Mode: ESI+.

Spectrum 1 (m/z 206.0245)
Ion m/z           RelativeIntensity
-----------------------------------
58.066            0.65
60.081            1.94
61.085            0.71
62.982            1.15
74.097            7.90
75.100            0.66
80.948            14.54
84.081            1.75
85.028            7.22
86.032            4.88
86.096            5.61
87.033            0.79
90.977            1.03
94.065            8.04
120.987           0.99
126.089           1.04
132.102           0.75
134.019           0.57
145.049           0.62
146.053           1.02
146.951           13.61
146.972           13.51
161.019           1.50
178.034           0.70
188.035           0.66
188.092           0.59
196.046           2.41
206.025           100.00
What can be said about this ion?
Ion formula probably C8H9NNaO2S+. This ion alone may not settle the call. tR 17 s.

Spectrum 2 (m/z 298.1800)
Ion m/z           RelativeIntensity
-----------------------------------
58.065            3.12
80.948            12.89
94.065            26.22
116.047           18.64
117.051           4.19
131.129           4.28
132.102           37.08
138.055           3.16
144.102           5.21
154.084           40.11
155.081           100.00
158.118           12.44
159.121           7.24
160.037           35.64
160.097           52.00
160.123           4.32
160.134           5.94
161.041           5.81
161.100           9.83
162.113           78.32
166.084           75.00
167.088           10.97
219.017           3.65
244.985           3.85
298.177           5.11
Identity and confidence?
Low-mass fragments fit 162.113 C7H16NO3+, 160.134 C8H18NO2+, 94.065 C6H8N+. tR 19 s.

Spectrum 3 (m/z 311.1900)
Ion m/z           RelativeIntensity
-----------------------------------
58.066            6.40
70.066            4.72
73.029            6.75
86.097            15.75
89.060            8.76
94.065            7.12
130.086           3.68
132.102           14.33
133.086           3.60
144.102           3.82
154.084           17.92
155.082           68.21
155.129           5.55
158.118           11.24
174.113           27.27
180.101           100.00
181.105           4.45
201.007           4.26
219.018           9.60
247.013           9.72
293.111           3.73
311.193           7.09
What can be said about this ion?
Low-mass fragments fit 155.129 C7H15N4+, 94.065 C6H8N+, 89.060 C4H9O2+, 86.097 C5H12N+, 73.029 C3H5O2+, 58.066 C3H8N+. Possible markers: 86.097 (leucine or isoleucine immonium). tR 21 s.

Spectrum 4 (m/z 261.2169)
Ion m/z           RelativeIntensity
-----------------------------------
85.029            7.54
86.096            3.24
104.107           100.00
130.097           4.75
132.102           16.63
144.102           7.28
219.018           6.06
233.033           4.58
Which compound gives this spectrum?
Ion formula probably C13H29N2O3+. This ion alone may not settle the call. tR 22 s.
Assigned peaks: 85.029 C4H5O2+ | 104.107 C5H14NO+ | 132.102 C6H14NO2+ | 144.102 C7H14NO2+

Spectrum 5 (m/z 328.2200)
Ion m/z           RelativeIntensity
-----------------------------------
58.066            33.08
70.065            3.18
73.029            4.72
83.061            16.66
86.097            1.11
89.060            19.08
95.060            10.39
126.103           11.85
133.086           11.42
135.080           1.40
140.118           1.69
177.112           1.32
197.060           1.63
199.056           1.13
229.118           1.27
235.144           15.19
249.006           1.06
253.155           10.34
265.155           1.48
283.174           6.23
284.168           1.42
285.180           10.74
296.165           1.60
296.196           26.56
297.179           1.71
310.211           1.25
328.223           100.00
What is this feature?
Low-mass fragments fit 133.086 C6H13O3+, 95.060 C5H7N2+, 89.060 C4H9O2+, 83.061 C4H7N2+, 73.029 C3H5O2+, 70.065 C4H8N+, 58.066 C3H8N+. Possible markers: 133.086 (polyethylene glycol unit), 89.060 (polyethylene glycol unit). tR 23 s.

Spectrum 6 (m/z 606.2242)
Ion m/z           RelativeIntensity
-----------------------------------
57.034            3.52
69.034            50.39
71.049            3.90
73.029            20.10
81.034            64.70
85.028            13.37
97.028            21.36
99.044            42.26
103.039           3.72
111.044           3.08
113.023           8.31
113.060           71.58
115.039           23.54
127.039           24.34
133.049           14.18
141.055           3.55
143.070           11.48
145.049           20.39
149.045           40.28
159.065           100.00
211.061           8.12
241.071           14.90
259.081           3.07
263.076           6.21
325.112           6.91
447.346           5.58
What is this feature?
Likely formula C22H36O18 ([M+NH4]+, ion C22H40NO18+). tR 24 s.
Assigned peaks: 69.034 C4H5O+ | 73.029 C3H5O2+ | 81.034 C5H5O+ | 85.028 C4H5O2+ | 97.028 C5H5O2+ | 99.044 C5H7O2+ | 113.023 C5H5O3+ | 113.060 C6H9O2+ | 115.039 C5H7O3+ | 127.039 C6H7O3+ | 133.049 C5H9O4+ | 143.070 C7H11O3+ | 145.049 C6H9O4+ | 149.045 C5H9O5+ | 159.065 C7H11O4+ | 211.061 C10H11O5+ | 241.071 C11H13O6+ | 263.076 C10H15O8+ | 325.112 C12H21O10+

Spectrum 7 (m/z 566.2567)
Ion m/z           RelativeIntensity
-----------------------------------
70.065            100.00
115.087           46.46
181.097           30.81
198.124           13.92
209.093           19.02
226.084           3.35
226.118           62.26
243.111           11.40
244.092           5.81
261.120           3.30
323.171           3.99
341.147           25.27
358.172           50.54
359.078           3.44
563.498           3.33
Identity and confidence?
Ion formula probably C24H36N7O9+. tR 29 s.
Assigned peaks: 70.065 C4H8N+ | 115.087 C5H11N2O+ | 181.097 C9H13N2O2+ | 198.124 C9H16N3O2+ | 209.093 C10H13N2O3+ | 226.118 C10H16N3O3+ | 244.092 C9H14N3O5+ | 341.147 C14H21N4O6+ | 358.172 C14H24N5O6+

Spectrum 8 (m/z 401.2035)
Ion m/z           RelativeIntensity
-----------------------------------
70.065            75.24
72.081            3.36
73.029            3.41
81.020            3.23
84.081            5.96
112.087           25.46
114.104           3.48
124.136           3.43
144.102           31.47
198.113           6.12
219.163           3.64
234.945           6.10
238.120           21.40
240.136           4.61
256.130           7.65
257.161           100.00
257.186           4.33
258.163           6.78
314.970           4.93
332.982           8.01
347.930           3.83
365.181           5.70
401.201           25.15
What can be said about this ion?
Likely formula C17H28N4O7 ([M+H]+, ion C17H29N4O7+). A better scan would help confirm this. tR 30 s.
Assigned peaks: 70.065 C4H8N+ | 84.081 C5H10N+ | 112.087 C5H10N3+ | 144.102 C7H14NO2+ | 198.113 C10H16NO3+ | 256.130 C11H18N3O4+ | 257.161 C11H21N4O3+ | 257.186 C13H25N2O3+ | 365.181 C17H25N4O5+ (loss of 2 H2O) | 401.201 precursor

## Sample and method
Source given for the study: environmental samples
Instrument: Q Exactive
Study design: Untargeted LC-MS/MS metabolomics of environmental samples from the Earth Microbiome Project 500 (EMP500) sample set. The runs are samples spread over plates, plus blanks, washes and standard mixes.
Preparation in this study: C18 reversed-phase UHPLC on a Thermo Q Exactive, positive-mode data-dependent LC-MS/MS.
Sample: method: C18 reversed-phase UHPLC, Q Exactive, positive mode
Project: EMP 500 Metabolomics
